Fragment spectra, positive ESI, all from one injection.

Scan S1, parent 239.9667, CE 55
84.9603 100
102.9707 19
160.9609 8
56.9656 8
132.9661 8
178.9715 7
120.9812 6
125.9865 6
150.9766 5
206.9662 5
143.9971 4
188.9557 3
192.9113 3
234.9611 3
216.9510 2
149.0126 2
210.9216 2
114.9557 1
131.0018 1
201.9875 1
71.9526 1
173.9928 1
Likely inorganic or metal-containing ion. Elutes at 1003 s.

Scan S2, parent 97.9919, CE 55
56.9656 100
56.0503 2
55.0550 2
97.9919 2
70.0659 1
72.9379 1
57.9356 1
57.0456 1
Likely inorganic or metal-containing ion. Elutes at 1004 s.

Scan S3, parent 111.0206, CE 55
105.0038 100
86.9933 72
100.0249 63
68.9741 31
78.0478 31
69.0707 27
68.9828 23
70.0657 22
Likely inorganic or metal-containing ion. A better scan would help confirm this. The spectrum may be mixed. Elutes at 1004 s.

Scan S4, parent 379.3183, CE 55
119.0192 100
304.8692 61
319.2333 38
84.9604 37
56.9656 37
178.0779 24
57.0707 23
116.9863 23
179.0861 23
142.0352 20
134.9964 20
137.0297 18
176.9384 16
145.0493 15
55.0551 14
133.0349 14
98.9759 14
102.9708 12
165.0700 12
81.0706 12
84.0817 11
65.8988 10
By mass alone: 81.0706 C6H9+. Elutes at 1004 s.

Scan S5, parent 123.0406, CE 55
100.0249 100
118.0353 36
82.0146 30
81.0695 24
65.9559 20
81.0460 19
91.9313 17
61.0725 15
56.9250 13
Probably not a sample metabolite as such: magnesium adduct ion, MgC4H7N2O+. Elutes at 1005 s.

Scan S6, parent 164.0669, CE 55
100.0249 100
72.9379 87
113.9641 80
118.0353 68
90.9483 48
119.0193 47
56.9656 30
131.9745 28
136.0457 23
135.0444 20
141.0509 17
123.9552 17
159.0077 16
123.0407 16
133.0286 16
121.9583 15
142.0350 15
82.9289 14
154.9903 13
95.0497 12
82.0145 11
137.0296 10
By mass alone: 95.0497 C6H7O+. Elutes at 1005 s.

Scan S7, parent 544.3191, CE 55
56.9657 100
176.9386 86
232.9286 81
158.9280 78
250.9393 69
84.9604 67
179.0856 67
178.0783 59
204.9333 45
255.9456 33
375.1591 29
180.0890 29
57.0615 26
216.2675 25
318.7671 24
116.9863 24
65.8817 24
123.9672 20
Best ion formula, uncertain: C33H47KNO3+. Another ion of the same compound would help confirm this. Some main peaks are unassigned, so the spectrum may be mixed. Elutes at 1005 s.

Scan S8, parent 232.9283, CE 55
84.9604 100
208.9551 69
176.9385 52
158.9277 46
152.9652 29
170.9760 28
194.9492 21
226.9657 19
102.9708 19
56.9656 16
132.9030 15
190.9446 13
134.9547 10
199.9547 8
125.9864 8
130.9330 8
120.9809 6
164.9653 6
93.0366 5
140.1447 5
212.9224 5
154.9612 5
Likely inorganic or metal-containing ion. Elutes at 1006 s.

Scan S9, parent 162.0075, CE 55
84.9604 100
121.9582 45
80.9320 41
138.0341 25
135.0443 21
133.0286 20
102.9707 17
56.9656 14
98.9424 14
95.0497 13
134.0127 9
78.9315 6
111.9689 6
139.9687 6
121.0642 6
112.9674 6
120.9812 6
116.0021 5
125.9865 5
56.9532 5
Likely inorganic or metal-containing ion. Elutes at 1006 s.

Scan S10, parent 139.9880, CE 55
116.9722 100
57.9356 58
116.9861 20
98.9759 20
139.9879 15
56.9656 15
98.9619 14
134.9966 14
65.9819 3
Likely inorganic or metal-containing ion. Elutes at 1006 s.

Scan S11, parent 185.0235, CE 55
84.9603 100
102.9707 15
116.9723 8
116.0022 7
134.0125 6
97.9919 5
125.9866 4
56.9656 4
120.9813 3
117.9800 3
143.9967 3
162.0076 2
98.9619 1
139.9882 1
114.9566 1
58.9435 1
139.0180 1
Probably not a sample metabolite as such: calcium adduct ion, CaC5H9N2O3+. Elutes at 1007 s.

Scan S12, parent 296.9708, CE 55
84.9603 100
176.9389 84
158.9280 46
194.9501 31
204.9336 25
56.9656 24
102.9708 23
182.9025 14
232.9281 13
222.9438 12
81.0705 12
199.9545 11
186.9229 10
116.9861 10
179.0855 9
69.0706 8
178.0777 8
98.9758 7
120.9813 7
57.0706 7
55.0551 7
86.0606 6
Likely inorganic or metal-containing ion. Elutes at 1007 s.

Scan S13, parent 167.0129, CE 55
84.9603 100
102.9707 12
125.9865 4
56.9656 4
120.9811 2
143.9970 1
Likely inorganic or metal-containing ion. Elutes at 1007 s.

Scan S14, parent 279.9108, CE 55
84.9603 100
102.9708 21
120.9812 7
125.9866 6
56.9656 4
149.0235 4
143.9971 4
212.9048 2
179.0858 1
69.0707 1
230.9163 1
Likely inorganic or metal-containing ion. Elutes at 1007 s.

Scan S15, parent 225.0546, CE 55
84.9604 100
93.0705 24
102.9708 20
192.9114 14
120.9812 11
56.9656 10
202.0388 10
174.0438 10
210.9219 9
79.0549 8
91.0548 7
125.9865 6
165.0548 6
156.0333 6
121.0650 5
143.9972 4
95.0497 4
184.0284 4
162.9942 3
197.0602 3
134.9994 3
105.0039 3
By mass alone: 91.0548 C7H7+, 79.0549 C6H7+. Elutes at 1008 s.

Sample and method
Sample origin: Bacteroides thetaiotaomicron
Mass spectrometer: Thermo Q-Exactive HF
Strain: ATCC 29148
Treatment: 13C-labelled inulin tracer
Material: microbial cells
Method: Fmoc-derivatization-LC-HRMS
Time: 24 h
Study: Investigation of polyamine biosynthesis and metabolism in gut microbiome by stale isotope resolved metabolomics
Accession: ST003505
